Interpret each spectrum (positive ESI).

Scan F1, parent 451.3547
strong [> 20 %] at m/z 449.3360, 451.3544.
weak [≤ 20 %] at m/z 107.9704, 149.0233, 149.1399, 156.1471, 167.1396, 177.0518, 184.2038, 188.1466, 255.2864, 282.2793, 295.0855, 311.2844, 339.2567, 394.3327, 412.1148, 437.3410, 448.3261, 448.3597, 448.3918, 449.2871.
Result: Small ions: 149.1399 C5H17N4O+. Formula candidates: C26H47N2O4+ (score 0.11, explains 46%). Retention 13.6 min.

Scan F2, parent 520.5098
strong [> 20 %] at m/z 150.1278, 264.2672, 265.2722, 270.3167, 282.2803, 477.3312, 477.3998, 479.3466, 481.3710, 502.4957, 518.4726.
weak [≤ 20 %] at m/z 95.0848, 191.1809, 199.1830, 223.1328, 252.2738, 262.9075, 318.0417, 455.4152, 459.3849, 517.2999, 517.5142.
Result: Ion formula probably C34H66NO2+. Retention 13.8 min.

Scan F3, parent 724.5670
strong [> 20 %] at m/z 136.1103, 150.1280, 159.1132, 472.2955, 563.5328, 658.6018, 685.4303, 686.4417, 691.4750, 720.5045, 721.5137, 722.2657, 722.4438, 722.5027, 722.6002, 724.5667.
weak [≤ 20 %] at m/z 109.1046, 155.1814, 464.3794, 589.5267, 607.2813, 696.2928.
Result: Small ions: 150.1280 C10H16N+. Retention 13.8 min.

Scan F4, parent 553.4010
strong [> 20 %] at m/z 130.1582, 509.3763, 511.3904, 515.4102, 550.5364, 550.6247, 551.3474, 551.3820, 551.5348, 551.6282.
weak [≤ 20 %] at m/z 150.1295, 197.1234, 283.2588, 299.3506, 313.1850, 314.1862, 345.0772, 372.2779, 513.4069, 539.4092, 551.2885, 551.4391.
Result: Losses from the precursor: C2H2O to 511.3904. Small ions: 130.1582 C8H20N+. Retention 14.1 min.

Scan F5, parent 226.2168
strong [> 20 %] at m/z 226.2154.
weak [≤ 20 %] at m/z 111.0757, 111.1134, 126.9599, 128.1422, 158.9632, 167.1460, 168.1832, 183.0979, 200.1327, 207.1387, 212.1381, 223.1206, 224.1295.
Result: Ion formula probably C14H28NO+. This scan alone may not settle the call. Retention 14.3 min.

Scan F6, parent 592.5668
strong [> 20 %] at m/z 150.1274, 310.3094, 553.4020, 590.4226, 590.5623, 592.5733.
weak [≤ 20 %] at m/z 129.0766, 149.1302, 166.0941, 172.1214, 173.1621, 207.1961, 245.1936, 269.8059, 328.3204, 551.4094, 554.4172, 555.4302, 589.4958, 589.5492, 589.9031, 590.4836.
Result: Ion formula probably C38H74NO3+. Another ion of the same compound would help confirm this. Much of the strong signal is not assigned to this ion. Retention 14.3 min.

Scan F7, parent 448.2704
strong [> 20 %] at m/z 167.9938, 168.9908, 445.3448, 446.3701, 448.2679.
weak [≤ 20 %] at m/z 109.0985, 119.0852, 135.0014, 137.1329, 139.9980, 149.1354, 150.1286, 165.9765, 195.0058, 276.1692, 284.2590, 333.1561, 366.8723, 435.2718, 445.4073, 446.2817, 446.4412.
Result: Small ions: 150.1286 C10H16N+, 137.1329 C10H17+. Retention 14.3 min.

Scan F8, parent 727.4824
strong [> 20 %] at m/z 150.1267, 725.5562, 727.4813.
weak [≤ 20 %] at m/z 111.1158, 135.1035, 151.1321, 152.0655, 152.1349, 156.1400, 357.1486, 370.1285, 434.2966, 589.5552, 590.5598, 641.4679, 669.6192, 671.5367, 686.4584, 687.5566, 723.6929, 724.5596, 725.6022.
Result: Small ions: 111.1158 C8H15+. Retention 14.4 min.

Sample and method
Source given for the study: mixed oral bacterial isolates
Acquired on: maXis
Preparation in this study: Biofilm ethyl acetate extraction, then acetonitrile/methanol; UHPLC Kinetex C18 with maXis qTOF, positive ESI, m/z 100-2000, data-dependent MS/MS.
Material: biofilm extract
Title: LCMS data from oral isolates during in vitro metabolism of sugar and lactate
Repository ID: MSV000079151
